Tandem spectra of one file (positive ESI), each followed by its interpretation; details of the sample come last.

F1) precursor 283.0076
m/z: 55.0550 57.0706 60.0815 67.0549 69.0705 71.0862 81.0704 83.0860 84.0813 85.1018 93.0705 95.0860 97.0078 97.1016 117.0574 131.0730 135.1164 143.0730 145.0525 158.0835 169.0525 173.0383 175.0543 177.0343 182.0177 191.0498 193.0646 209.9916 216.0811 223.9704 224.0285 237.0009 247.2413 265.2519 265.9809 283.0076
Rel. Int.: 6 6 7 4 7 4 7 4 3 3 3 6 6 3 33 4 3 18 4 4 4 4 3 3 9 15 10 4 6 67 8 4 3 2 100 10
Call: The ion is C11H12BrN2O2+. Elutes at 314 s.

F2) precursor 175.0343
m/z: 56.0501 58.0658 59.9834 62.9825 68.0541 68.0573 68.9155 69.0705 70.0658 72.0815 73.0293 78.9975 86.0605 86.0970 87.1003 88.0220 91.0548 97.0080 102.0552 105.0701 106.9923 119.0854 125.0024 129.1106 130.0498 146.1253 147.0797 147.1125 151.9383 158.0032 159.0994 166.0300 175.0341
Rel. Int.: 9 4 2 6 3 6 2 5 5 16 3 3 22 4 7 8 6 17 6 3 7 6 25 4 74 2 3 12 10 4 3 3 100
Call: Not annotated. Elutes at 315 s.

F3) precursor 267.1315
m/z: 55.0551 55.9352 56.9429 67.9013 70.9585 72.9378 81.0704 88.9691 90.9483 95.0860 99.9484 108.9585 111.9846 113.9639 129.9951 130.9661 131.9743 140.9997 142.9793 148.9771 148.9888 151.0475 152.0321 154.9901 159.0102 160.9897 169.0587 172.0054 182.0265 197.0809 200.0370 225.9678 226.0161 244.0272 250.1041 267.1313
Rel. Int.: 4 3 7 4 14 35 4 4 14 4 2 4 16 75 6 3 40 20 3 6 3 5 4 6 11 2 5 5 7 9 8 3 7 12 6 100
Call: Tentative composition C11H20N2NaO4+. Much of the strong signal is not assigned to this ion. Elutes at 315 s.

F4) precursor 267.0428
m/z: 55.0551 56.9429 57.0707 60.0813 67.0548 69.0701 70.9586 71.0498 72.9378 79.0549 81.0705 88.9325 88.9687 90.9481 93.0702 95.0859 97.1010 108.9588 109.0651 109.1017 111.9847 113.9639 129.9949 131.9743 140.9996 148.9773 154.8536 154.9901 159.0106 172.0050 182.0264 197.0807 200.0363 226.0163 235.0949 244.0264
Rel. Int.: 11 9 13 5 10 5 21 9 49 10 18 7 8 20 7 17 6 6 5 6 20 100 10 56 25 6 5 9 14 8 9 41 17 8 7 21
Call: Probably not a sample metabolite as such: iron adduct ion, FeC10H15N2O3+. Elutes at 316 s.

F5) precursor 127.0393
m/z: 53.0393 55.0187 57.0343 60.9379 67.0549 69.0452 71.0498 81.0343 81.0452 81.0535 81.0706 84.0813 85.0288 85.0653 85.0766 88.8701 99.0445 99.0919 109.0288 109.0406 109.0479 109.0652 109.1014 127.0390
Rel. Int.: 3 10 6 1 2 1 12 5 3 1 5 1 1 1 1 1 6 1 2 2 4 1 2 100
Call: Losses from the precursor: H2O to 109.0288, CO to 99.0445, CH2O2 to 81.0343, C2H2O3 to 53.0393. Small ions: 109.0288 C6H5O2+, 99.0445 C5H7O2+, 85.0288 C4H5O2+, 81.0452 C4H5N2+, 81.0343 C5H5O+, 71.0498 C4H7O+, 69.0452 C3H5N2+, 67.0549 C5H7+, 53.0393 C4H5+. Elutes at 317 s.

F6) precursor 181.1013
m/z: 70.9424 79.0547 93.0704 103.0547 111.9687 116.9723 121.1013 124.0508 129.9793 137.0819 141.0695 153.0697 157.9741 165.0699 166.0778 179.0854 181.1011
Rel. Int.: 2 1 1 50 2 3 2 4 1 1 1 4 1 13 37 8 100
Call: Tentative composition C14H13+. May be an in-source fragment. Elutes at 318 s.
Assigned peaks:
181.1011 = C14H13+ (precursor)
166.0778 = C13H10+•
165.0699 = C13H9+ (loss of CH4)
153.0697 = C12H9+ (loss of C2H4)
103.0547 = C8H7+ (loss of C6H6)

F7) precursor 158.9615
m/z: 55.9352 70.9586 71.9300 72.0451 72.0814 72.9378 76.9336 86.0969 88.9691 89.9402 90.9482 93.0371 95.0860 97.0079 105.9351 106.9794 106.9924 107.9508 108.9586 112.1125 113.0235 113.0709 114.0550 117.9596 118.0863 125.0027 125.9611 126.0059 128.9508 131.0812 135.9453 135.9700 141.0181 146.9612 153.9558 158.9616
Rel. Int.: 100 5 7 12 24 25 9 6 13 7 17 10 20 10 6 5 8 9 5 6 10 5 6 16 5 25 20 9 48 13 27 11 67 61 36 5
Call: Probably not a sample metabolite as such: iron adduct ion, FeC3H5NO3+. Elutes at 319 s.

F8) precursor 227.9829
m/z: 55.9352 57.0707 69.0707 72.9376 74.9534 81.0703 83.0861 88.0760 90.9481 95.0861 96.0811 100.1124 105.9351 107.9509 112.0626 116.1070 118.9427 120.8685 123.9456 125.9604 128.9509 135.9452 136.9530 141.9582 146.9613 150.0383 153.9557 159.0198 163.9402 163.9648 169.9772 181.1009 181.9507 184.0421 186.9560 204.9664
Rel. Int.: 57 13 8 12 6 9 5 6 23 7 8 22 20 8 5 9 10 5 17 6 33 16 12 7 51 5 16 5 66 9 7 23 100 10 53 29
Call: Reads as inorganic or metal-containing ion. Elutes at 319 s.

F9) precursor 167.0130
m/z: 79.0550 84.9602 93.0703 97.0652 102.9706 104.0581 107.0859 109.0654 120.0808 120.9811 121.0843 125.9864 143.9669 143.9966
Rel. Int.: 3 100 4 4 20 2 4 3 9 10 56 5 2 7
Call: Reads as inorganic or metal-containing ion. This scan alone may not settle the call. Elutes at 320 s.

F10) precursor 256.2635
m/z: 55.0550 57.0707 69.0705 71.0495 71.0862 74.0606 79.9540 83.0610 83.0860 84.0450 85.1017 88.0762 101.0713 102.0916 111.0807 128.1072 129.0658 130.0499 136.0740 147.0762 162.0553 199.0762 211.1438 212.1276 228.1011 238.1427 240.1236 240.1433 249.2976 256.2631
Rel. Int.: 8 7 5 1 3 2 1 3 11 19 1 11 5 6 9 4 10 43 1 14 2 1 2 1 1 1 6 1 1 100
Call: The ion is C16H34NO+. Elutes at 320 s.

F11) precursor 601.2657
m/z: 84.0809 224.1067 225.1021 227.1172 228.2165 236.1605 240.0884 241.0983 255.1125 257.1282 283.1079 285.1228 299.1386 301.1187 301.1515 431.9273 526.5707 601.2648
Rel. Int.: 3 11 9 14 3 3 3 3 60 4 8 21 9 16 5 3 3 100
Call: Likely formula C33H36N4O7 ([M+H]+, ion C33H37N4O7+). Elutes at 320 s.

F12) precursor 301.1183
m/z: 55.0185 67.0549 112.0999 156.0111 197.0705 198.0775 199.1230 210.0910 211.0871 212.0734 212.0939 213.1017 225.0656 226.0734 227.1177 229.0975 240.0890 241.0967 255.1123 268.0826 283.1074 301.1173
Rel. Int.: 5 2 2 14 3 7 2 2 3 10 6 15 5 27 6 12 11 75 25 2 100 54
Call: Small ions: 55.0185 C3H3O+. Candidate ion formulas, none certain: C12H23NaO5P+ (84% of fragment height). Elutes at 320 s.

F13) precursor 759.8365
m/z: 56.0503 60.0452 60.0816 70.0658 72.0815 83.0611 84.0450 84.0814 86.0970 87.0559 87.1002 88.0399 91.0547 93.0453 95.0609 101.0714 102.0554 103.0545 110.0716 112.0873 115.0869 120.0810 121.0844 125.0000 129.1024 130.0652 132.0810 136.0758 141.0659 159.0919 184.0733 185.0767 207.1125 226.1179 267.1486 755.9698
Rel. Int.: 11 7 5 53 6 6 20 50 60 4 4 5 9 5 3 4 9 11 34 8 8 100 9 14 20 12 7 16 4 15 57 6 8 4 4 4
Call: Small ions: 159.0919 C10H11N2+, 136.0758 C8H10NO+, 132.0810 C9H10N+, 130.0652 C9H8N+, 129.1024 C6H13N2O+, 120.0810 C8H10N+, 115.0869 C5H11N2O+, 112.0873 C5H10N3+, 110.0716 C5H8N3+, 103.0545 C8H7+, 102.0554 C4H8NO2+, 91.0547 C7H7+, 88.0399 C3H6NO2+, 86.0970 C5H12N+, 84.0814 C5H10N+, 84.0450 C4H6NO+, 83.0611 C4H7N2+, 72.0815 C4H10N+, 70.0658 C4H8N+. Elutes at 323 s.

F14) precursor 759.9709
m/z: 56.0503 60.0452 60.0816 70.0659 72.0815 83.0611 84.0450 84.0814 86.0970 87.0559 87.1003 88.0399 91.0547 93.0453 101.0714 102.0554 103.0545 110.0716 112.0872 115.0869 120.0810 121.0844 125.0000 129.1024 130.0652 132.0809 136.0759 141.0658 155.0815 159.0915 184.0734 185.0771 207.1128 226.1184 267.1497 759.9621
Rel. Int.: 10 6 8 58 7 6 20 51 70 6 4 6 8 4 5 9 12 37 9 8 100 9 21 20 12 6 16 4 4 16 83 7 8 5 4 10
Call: Small ions: 136.0759 C8H10NO+, 132.0809 C9H10N+, 130.0652 C9H8N+, 129.1024 C6H13N2O+, 120.0810 C8H10N+, 115.0869 C5H11N2O+, 112.0872 C5H10N3+, 110.0716 C5H8N3+, 103.0545 C8H7+, 102.0554 C4H8NO2+, 101.0714 C4H9N2O+, 91.0547 C7H7+, 88.0399 C3H6NO2+, 87.0559 C3H7N2O+, 86.0970 C5H12N+, 84.0814 C5H10N+, 84.0450 C4H6NO+, 83.0611 C4H7N2+, 72.0815 C4H10N+, 70.0659 C4H8N+. Elutes at 323 s.

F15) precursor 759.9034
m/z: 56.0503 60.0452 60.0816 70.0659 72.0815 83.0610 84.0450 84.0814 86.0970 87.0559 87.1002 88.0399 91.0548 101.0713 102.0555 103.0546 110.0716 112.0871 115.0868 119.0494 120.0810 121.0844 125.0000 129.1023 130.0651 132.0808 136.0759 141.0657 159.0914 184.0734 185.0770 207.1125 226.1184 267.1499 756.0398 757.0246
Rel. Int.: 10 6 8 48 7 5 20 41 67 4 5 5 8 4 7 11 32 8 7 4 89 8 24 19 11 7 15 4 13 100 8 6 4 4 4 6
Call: Small ions: 136.0759 C8H10NO+, 132.0808 C9H10N+, 130.0651 C9H8N+, 129.1023 C6H13N2O+, 120.0810 C8H10N+, 115.0868 C5H11N2O+, 112.0871 C5H10N3+, 110.0716 C5H8N3+, 103.0546 C8H7+, 102.0555 C4H8NO2+, 91.0548 C7H7+, 86.0970 C5H12N+, 84.0814 C5H10N+, 84.0450 C4H6NO+, 72.0815 C4H10N+, 70.0659 C4H8N+. Elutes at 323 s.

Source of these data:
Organism or sample type: Homo sapiens
Study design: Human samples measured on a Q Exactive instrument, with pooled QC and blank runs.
Method: Q Exactive
Study: data grenoble-08-06-2020-blabla
Repository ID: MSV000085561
